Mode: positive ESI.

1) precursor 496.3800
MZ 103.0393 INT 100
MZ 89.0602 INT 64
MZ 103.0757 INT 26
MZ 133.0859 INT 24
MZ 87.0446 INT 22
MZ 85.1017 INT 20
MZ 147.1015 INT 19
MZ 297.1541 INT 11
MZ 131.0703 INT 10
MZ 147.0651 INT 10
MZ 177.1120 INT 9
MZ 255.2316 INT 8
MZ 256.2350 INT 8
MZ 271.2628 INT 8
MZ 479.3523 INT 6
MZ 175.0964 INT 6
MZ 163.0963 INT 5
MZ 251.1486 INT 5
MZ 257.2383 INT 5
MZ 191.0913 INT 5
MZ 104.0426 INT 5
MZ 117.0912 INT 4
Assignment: C25H54NO8+; most likely C25H50O8 as [M+NH4]+. No structure assigned. Class: Carboxylic acids and derivatives. A better scan would help confirm this. tR 5.6 min.
Candidates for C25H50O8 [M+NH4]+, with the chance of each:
CCCCCCCCCCCCCOCCOCCOCCOCCOCCOCC(=O)O (0.47)
other (0.53)
Fragment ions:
85.1017 C6H13+
87.0446 C4H7O2+
89.0602 C4H9O2+
103.0393 C4H7O3+
103.0757 C5H11O2+
117.0912 C6H13O2+
131.0703 C6H11O3+
147.0651 C6H11O4+
147.1015 C7H15O3+
163.0963 C7H15O4+
175.0964 C8H15O4+
191.0913 C8H15O5+
251.1486 C11H23O6+
255.2316 C16H31O2+
271.2628 C17H35O2+
297.1541 C12H25O8+ (loss of C13H29N)

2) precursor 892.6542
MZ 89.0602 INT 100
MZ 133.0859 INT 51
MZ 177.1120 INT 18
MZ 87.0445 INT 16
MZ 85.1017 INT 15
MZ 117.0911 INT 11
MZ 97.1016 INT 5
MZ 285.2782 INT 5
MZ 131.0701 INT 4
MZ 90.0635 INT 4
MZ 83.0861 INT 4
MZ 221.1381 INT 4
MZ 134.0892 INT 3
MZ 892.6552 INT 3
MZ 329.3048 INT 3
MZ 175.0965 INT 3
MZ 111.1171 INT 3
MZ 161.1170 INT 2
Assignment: [M+NH4]+ of C44H90O16; a weak lead is CCCCCCCCCCCCCCOCCOCCOCCOCCOCCOCCOCCOCCOCCOCCOCCOCCOCCOCCOCCO or something close to it. tR 5.6 min.
Candidates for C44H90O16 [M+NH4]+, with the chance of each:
CCCCCCCCCCCCCCOCCOCCOCCOCCOCCOCCOCCOCCOCCOCCOCCOCCOCCOCCOCCO (0.33)
other (0.67)
Fragment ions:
85.1017 C6H13+
87.0445 C4H7O2+
89.0602 C4H9O2+
97.1016 C7H13+
117.0911 C6H13O2+
131.0701 C6H11O3+
285.2782 C18H37O2+
892.6552 precursor

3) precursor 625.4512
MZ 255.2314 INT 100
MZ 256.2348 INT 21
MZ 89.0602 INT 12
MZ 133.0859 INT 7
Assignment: [M+H]+ of C32H64O11; probably CCCCCCCCCCCCCC(=O)OCCOCCOCCOCCOCCOCCOCCOCCOCCO or a near isomer. tR 5.6 min.
Candidates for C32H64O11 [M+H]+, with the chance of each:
CCCCCCCCCCCCCC(=O)OCCOCCOCCOCCOCCOCCOCCOCCOCCO (0.72)
other (0.28)
Fragment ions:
89.0602 C4H9O2+
255.2314 C16H31O2+

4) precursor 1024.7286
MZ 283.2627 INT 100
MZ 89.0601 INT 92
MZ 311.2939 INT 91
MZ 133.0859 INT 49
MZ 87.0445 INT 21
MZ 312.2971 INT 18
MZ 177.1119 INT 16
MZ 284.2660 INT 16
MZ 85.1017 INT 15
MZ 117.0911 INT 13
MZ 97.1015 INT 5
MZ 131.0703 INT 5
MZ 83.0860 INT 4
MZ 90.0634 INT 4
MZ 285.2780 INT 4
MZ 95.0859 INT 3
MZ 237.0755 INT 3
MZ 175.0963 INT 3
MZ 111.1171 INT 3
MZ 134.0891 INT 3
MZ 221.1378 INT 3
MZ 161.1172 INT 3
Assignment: C50H106NO19+; most likely C50H102O19 as [M+NH4]+. No structure assigned. A better scan would help confirm this. tR 5.6 min.
Candidates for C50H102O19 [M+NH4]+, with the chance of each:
CCCCCCCCCCCCCCOCCOCCOCCOCCOCCOCCOCCOCCOCCOCCOCCOCCOCCOCCOCCOCCOCCOCCO (0.24)
other (0.76)
Fragment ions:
83.0860 C6H11+
85.1017 C6H13+
87.0445 C4H7O2+
89.0601 C4H9O2+
97.1015 C7H13+
117.0911 C6H13O2+
131.0703 C6H11O3+
283.2627 C18H35O2+
311.2939 C20H39O2+

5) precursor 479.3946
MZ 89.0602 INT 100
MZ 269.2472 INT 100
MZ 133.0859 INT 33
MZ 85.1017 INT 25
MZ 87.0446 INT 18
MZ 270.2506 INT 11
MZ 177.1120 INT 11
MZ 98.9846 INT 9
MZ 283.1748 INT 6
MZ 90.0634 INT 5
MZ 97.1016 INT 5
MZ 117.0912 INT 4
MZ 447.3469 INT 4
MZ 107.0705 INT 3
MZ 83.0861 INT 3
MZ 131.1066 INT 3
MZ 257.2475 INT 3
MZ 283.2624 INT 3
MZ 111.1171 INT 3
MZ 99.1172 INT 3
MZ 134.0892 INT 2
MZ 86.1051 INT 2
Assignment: [M+H]+ of C26H54O7; a weak lead is 3,6,9,12,15,18-Hexaoxadotriacontan-1-ol, CCCCCCCCCCCCCCOCCOCCOCCOCCOCCOCCO or something close to it. Class: Organooxygen compounds. tR 5.7 min.
Candidates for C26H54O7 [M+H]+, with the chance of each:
3,6,9,12,15,18-Hexaoxadotriacontan-1-ol, CCCCCCCCCCCCCCOCCOCCOCCOCCOCCOCCO (0.53)
other (0.47)
Fragment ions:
85.1017 C6H13+
87.0446 C4H7O2+
97.1016 C7H13+
283.1748 C12H27O7+ (loss of C14H28)

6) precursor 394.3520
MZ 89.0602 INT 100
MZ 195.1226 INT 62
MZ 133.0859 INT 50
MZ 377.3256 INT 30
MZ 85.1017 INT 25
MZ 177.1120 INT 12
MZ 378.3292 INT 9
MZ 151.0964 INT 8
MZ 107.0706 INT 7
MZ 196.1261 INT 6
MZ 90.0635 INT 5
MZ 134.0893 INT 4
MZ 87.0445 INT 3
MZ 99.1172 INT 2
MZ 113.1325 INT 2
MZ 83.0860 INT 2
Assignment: Precursor loses NH3 to 377.3256. By mass alone: 89.0602 C4H9O2+, 85.1017 C6H13+. Possible markers: 89.0602 (polyethylene glycol unit). No formula scored well. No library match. tR 5.6 min.

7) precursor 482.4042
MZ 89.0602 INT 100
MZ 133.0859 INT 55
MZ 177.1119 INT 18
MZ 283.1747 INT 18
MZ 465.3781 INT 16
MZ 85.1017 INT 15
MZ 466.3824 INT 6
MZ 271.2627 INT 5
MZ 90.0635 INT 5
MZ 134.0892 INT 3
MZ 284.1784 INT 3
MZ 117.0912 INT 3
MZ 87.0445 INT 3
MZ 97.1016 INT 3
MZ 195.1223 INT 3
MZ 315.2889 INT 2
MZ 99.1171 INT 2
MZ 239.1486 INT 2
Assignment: C25H56NO7+; most likely C25H52O7 as [M+NH4]+. No structure assigned. tR 5.6 min.
Candidates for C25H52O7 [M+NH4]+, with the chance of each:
CCCCCCCCCCCCCOCCOCCOCCOCCOCCOCCO (0.13)
CCCCCCCCCCCC(C)OCCOCCOCCOCCOCCOCCO (in silico) (0.07)
other (0.80)
Fragment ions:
85.1017 C6H13+
283.1747 C12H27O7+ (loss of C13H29N)
465.3781 C25H53O7+ (loss of NH3)

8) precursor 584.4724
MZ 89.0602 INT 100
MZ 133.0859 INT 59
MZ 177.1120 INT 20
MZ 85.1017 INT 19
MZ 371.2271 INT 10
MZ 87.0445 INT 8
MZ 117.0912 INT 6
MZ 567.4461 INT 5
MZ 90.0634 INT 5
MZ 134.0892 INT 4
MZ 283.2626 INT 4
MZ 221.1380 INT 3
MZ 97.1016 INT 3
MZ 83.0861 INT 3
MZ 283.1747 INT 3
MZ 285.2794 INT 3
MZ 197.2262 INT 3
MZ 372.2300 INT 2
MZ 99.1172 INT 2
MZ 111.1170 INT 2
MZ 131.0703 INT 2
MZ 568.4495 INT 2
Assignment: [M+NH4]+ of C30H62O9; a weak lead is CCCCCCCCCCCCCCOCCOCCOCCOCCOCCOCCOCCOCCO or something close to it. Class: Organooxygen compounds. tR 5.7 min.
Candidates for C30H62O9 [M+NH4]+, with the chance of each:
CCCCCCCCCCCCCCOCCOCCOCCOCCOCCOCCOCCOCCO (0.65)
other (0.35)
Fragment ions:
85.1017 C6H13+
87.0445 C4H7O2+
89.0602 C4H9O2+
117.0912 C6H13O2+
371.2271 C16H35O9+
567.4461 C30H63O9+ (loss of NH3)

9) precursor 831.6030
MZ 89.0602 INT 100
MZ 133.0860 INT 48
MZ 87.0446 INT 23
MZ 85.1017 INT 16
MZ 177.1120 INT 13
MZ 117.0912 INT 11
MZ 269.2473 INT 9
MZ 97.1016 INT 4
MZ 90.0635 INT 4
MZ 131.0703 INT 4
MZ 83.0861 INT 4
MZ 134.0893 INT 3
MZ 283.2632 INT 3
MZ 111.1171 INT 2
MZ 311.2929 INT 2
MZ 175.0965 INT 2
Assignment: Tentative composition C42H87O15+. Class: Organooxygen compounds. A better scan would help confirm this. tR 5.7 min.
Fragment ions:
85.1017 C6H13+
87.0446 C4H7O2+
89.0602 C4H9O2+
97.1016 C7H13+
117.0912 C6H13O2+
269.2473 C17H33O2+

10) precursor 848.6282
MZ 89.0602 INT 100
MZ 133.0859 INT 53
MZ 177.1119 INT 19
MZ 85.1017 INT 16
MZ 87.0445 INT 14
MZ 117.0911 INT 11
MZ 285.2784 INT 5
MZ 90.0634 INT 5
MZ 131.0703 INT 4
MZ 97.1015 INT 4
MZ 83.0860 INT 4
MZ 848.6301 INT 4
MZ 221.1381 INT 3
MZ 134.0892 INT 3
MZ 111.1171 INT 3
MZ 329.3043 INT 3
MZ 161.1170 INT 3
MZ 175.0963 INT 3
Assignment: C42H90NO15+; most likely C42H86O15 as [M+NH4]+. No structure assigned. Class: Organooxygen compounds. tR 5.6 min.
Candidates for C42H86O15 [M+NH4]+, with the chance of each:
CCCCCCCCCCCCCCOCCOCCOCCOCCOCCOCCOCCOCCOCCOCCOCCOCCOCCOCCO (0.47)
other (0.53)
Fragment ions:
85.1017 C6H13+
87.0445 C4H7O2+
89.0602 C4H9O2+
97.1015 C7H13+
117.0911 C6H13O2+
131.0703 C6H11O3+
285.2784 C18H37O2+
848.6301 precursor

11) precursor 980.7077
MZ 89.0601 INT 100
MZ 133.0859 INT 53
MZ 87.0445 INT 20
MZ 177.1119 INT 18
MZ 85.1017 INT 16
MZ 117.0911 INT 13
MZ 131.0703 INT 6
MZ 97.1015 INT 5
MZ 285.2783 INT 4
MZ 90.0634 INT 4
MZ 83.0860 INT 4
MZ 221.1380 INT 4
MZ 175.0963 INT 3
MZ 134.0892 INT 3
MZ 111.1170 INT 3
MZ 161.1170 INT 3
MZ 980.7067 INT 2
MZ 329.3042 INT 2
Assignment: [M+NH4]+ of C48H98O18; a weak lead is CCCCCCCCCCCCCCOCCOCCOCCOCCOCCOCCOCCOCCOCCOCCOCCOCCOCCOCCOCCOCCOCCO or something close to it. tR 5.6 min.
Candidates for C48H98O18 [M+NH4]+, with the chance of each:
CCCCCCCCCCCCCCOCCOCCOCCOCCOCCOCCOCCOCCOCCOCCOCCOCCOCCOCCOCCOCCOCCO (0.30)
other (0.70)
Fragment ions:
85.1017 C6H13+
87.0445 C4H7O2+
89.0601 C4H9O2+
97.1015 C7H13+
117.0911 C6H13O2+
131.0703 C6H11O3+
285.2783 C18H37O2+
980.7067 precursor

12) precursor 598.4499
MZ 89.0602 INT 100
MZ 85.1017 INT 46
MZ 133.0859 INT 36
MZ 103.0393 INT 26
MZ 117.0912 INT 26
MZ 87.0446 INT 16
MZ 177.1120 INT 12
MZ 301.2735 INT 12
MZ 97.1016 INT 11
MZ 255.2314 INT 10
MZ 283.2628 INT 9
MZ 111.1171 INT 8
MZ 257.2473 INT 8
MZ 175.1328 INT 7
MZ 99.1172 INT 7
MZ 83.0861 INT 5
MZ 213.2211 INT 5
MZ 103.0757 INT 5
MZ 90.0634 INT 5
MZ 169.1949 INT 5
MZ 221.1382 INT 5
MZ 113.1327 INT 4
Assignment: [M+NH4]+ of C30H60O10; a weak lead is CCCCCCCCCCCCCCOCCOCCOCCOCCOCCOCCOCCOCC(=O)O or something close to it. tR 5.7 min.
Candidates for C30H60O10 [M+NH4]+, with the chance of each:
CCCCCCCCCCCCCCOCCOCCOCCOCCOCCOCCOCCOCC(=O)O (0.59)
other (0.41)
Fragment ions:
83.0861 C6H11+
85.1017 C6H13+
87.0446 C4H7O2+
89.0602 C4H9O2+
97.1016 C7H13+
99.1172 C7H15+
103.0393 C4H7O3+
103.0757 C5H11O2+
111.1171 C8H15+
113.1327 C8H17+
117.0912 C6H13O2+
169.1949 C12H25+
175.1328 C9H19O3+
213.2211 C14H29O+
221.1382 C10H21O5+
255.2314 C16H31O2+
257.2473 C16H33O2+
283.2628 C18H35O2+
301.2735 C18H37O3+

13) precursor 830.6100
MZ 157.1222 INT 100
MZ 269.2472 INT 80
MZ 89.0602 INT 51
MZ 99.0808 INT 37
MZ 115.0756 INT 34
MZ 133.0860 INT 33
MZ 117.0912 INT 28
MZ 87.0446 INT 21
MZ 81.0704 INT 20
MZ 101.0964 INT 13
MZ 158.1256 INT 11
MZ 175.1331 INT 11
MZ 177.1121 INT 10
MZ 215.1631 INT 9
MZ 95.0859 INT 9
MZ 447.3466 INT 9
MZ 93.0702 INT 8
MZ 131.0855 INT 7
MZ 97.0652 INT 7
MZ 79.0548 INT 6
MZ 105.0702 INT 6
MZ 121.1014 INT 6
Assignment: Tentative composition C42H88NO14+. tR 5.6 min.
Candidates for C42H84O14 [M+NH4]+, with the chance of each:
C=CCOCC(C)OCC(C)OCC(C)OCC(C)OCC(C)OCC(C)OCC(C)OCC(C)OCC(C)OCC(C)OCC(C)OCC(C)OCC(C)O (in silico) (0.15)
other (0.85)
Fragment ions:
79.0548 C6H7+
81.0704 C6H9+
87.0446 C4H7O2+
89.0602 C4H9O2+
93.0702 C7H9+
95.0859 C7H11+
97.0652 C6H9O+
99.0808 C6H11O+
101.0964 C6H13O+
105.0702 C8H9+
115.0756 C6H11O2+
117.0912 C6H13O2+
121.1014 C9H13+
131.0855 C10H11+
157.1222 C9H17O2+
175.1331 C9H19O3+
215.1631 C12H23O3+
269.2472 C17H33O2+
447.3466 C28H47O4+

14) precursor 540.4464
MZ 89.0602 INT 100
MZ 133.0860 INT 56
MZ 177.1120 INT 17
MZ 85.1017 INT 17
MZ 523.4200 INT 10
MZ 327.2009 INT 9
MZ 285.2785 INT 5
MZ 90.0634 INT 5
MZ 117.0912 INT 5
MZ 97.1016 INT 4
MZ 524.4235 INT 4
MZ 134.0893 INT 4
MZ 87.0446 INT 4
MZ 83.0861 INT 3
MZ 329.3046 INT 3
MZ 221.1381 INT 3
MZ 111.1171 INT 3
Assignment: [M+NH4]+ of C28H58O8; a weak lead is CCCCCCCCCCCCCCOCCOCCOCCOCCOCCOCCOCCO or something close to it. Class: Organooxygen compounds. tR 5.7 min.
Candidates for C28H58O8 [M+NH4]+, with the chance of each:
CCCCCCCCCCCCCCOCCOCCOCCOCCOCCOCCOCCO (0.53)
other (0.47)
Fragment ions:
85.1017 C6H13+
97.1016 C7H13+
117.0912 C6H13O2+
285.2785 C18H37O2+
327.2009 C14H31O8+
523.4200 C28H59O8+ (loss of NH3)

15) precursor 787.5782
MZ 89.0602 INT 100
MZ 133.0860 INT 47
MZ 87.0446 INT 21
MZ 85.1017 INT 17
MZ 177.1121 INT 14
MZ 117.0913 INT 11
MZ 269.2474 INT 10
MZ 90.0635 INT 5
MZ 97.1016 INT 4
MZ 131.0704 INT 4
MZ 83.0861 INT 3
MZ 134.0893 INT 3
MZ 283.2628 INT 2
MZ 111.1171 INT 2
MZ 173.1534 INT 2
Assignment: [M+H]+ of C40H82O14; a weak lead is CCCCCCCCCCCCCCOCCOCCOCCOCCOCCOCCOCCOCCOCCOCCOCCOCCOCCO or something close to it. Class: Organooxygen compounds. tR 5.7 min.
Candidates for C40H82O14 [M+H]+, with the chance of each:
CCCCCCCCCCCCCCOCCOCCOCCOCCOCCOCCOCCOCCOCCOCCOCCOCCOCCO (0.63)
other (0.37)
Fragment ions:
85.1017 C6H13+
87.0446 C4H7O2+
89.0602 C4H9O2+
97.1016 C7H13+
117.0913 C6H13O2+
269.2474 C17H33O2+

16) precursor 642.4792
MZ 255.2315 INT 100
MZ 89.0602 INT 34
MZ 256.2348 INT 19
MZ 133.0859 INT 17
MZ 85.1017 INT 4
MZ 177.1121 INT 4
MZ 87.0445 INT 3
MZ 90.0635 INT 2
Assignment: [M+NH4]+ of C32H64O11; a weak lead is CCCCCCCCCCCCCC(=O)OCCOCCOCCOCCOCCOCCOCCOCCOCCO or something close to it. Class: Fatty Acyls. A better scan would help confirm this. tR 5.6 min.
Candidates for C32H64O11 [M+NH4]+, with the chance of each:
CCCCCCCCCCCCCC(=O)OCCOCCOCCOCCOCCOCCOCCOCCOCCO (0.62)
other (0.38)
Fragment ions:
89.0602 C4H9O2+
255.2315 C16H31O2+

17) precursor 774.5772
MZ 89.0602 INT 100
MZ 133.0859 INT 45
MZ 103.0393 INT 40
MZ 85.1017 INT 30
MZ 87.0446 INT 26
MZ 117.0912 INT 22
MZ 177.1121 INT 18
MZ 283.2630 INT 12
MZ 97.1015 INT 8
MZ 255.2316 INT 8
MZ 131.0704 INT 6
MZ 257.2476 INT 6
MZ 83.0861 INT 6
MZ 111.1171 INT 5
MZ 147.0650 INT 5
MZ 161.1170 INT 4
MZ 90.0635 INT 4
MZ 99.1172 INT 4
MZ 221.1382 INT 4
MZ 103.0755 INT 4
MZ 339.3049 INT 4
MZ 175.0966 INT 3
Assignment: By mass alone: 111.1171 C8H15+, 97.1015 C7H13+, 89.0602 C4H9O2+, 87.0446 C4H7O2+, 85.1017 C6H13+, 83.0861 C6H11+. Possible markers: 89.0602 (polyethylene glycol unit). No formula scored well. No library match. tR 5.7 min.

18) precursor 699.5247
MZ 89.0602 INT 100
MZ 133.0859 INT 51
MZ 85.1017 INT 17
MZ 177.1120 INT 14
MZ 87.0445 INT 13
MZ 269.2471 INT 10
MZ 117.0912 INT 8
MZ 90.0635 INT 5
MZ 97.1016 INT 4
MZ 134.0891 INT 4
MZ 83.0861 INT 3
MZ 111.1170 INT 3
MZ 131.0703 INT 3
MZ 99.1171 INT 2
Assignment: Tentative composition C36H75O12+. tR 5.7 min.
Fragment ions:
85.1017 C6H13+
87.0445 C4H7O2+
89.0602 C4H9O2+
97.1016 C7H13+
117.0912 C6H13O2+
269.2471 C17H33O2+

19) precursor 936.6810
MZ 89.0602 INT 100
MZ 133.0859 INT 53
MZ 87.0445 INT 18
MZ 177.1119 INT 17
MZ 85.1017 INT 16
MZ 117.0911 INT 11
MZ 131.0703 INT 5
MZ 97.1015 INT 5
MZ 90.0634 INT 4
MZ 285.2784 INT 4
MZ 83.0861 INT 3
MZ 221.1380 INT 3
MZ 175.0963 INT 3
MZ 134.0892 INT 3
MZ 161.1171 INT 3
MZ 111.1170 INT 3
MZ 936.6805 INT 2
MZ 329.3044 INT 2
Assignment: [M+NH4]+ of C46H94O17; a weak lead is CCCCCCCCCCCCCCOCCOCCOCCOCCOCCOCCOCCOCCOCCOCCOCCOCCOCCOCCOCCOCCO or something close to it. Class: Organooxygen compounds. tR 5.6 min.
Candidates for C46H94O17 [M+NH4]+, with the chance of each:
CCCCCCCCCCCCCCOCCOCCOCCOCCOCCOCCOCCOCCOCCOCCOCCOCCOCCOCCOCCOCCO (0.41)
other (0.59)
Fragment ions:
85.1017 C6H13+
87.0445 C4H7O2+
89.0602 C4H9O2+
97.1015 C7H13+
117.0911 C6H13O2+
131.0703 C6H11O3+
936.6805 precursor

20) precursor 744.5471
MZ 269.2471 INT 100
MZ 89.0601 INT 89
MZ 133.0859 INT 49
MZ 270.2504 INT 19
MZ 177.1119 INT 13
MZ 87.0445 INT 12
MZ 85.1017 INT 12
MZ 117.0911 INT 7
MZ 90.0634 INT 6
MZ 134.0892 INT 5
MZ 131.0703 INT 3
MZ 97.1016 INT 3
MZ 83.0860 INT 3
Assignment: C37H78NO13+; most likely C37H74O13 as [M+NH4]+. No structure assigned. tR 5.6 min.
Candidates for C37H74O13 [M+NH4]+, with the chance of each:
CCCCCCCCCCCCCCC(=O)OCCOCCOCCOCCOCCOCCOCCOCCOCCOCCOCCO (in silico) (0.19)
other (0.81)
Fragment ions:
85.1017 C6H13+
87.0445 C4H7O2+
89.0601 C4H9O2+
117.0911 C6H13O2+
269.2471 C17H33O2+

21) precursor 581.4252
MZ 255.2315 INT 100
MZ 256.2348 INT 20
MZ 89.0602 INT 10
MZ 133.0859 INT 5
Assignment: [M+H]+ of C30H60O10; a weak lead is CCCCCCCCCCCCCC(=O)OCCOCCOCCOCCOCCOCCOCCOCCO or something close to it. Class: Fatty Acyls. tR 5.6 min.
Candidates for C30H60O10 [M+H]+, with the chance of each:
CCCCCCCCCCCCCC(=O)OCCOCCOCCOCCOCCOCCOCCOCCO (0.68)
other (0.32)
Fragment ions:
89.0602 C4H9O2+
255.2315 C16H31O2+

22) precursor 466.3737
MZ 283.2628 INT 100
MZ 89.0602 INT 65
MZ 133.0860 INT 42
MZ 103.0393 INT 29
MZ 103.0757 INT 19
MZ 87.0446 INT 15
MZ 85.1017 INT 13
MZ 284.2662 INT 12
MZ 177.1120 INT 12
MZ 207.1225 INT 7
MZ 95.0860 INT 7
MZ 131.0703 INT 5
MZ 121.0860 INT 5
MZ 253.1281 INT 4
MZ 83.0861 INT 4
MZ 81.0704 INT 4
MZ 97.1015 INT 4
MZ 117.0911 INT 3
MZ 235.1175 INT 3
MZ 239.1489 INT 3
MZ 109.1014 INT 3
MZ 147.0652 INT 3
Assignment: Tentative composition C24H52NO7+. tR 5.7 min.
Candidates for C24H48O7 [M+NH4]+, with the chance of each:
CCCCCCCCCCCCCCOCCOCCOCCOCCOCC(=O)O (0.31)
other (0.69)
Fragment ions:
81.0704 C6H9+
83.0861 C6H11+
85.1017 C6H13+
87.0446 C4H7O2+
95.0860 C7H11+
103.0393 C4H7O3+
103.0757 C5H11O2+
121.0860 C5H13O3+
131.0703 C6H11O3+
207.1225 C9H19O5+
253.1281 C10H21O7+

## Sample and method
Species: Homo sapiens
Acquired on: Q Exactive
Preparation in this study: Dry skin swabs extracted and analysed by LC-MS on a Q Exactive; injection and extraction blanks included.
Clinical group: post rupture
Material: skin swab, left hip (dry swab)
Time: 6 days since placement
Study: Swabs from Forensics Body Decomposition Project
